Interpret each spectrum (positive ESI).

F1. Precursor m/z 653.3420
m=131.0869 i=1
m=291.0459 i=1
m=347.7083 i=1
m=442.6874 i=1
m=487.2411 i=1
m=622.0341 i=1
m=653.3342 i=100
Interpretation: Tentative composition C28H54NaO15+. Another ion of the same compound would help confirm this. It comes off at 202 s.

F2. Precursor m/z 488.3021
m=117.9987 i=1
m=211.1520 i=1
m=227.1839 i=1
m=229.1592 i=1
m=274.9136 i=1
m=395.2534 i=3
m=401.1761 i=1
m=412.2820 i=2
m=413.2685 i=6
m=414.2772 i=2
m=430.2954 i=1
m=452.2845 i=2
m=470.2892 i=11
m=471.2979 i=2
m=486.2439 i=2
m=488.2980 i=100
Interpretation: Losses from the precursor: H2O to 470.2892, C2H5NO2 to 413.2685. Tentatively glycocholic acid, CC(CCC(=O)NCC(=O)O)C1CCC2C3C(O)CC4CC(O)CCC4(C)C3CC(O)C12C or a related isomer (C26H43NO6, [M+Na]+). Class: Steroids and steroid derivatives. It comes off at 286 s.

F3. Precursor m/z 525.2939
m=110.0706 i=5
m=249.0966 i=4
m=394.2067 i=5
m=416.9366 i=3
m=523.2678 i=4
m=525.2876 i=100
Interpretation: Tentative composition C22H46NaO12+. Another ion of the same compound would help confirm this. It comes off at 196 s.

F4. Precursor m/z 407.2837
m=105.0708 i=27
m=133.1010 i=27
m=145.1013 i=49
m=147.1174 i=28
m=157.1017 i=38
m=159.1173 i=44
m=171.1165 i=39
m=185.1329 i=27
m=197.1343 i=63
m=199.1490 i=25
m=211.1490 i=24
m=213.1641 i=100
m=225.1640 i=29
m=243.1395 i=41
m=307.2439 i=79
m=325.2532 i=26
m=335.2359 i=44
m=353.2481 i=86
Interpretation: Losses from the precursor: 3 H2O to 353.2481. Likely 3-alpha-7-beta-12-keto, CC(CCC(=O)O)C1CCC2C3C(O)CC4CC(O)CCC4(C)C3CC(=O)C12C (C24H38O5, [M+H]+). Class: Steroids and steroid derivatives. A better scan would help confirm this. It comes off at 265 s.
Possible structures for C24H38O5 [M+H]+ (probability): 3-alpha-7-beta-12-keto, CC(CCC(=O)O)C1CCC2C3C(O)CC4CC(O)CCC4(C)C3CC(=O)C12C 75%; CC(CCC(=O)O)C1CC(=O)C2C3CCC4CC(O)CCC4(C)C3CC(O)C12C 3%; none of these 22%

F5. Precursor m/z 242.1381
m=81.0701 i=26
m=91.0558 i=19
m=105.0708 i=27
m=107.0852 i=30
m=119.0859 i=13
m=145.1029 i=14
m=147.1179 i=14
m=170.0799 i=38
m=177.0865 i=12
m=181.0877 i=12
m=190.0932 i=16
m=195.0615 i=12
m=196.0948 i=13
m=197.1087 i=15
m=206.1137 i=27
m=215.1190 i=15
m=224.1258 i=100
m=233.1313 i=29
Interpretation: Losses from the precursor: H2O to 224.1258, 2 H2O to 206.1137, C2H6O to 196.0948. Tentative composition C12H20NO4+. It comes off at 315 s.

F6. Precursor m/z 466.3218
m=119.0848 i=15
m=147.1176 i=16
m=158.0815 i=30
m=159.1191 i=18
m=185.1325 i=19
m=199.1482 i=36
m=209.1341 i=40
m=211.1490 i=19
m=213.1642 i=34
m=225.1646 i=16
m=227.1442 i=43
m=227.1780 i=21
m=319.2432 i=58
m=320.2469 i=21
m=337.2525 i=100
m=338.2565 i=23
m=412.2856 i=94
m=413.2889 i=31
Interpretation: Losses from the precursor: 3 H2O to 412.2856. Likely glycocholic acid, CC(CCC(=O)NCC(=O)O)C1CCC2C3C(O)CC4CC(O)CCC4(C)C3CC(O)C12C (C26H43NO6, [M+H]+). Class: Steroids and steroid derivatives. It comes off at 287 s.
Possible structures for C26H43NO6 [M+H]+ (probability): glycocholic acid, CC(CCC(=O)NCC(=O)O)C1CCC2C3C(O)CC4CC(O)CCC4(C)C3CC(O)C12C 85%; none of these 15%

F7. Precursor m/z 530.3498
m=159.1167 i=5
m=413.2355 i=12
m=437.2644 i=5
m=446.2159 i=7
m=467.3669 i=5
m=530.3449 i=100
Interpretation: Tentative composition C29H49NNaO6+. Another ion of the same compound would help confirm this. It comes off at 334 s.

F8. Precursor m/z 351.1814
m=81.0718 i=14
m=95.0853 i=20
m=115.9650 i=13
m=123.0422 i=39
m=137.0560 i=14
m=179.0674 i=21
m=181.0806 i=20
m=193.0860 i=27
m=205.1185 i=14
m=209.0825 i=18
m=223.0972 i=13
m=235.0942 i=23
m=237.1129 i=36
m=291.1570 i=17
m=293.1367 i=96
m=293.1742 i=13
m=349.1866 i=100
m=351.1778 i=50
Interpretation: Losses from the precursor: C2H4O2 to 291.1570, C6H10O4 to 205.1185. Tentative composition C17H28NaO6+. The call may need more than this one scan. It comes off at 642 s.

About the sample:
Source: Homo sapiens
Acquired on: maXis
Preparation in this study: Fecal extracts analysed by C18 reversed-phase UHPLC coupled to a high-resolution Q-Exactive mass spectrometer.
Material: feces
Clinical group: Crohn's disease
Data set: IBD Severity Part 2 Human Samples
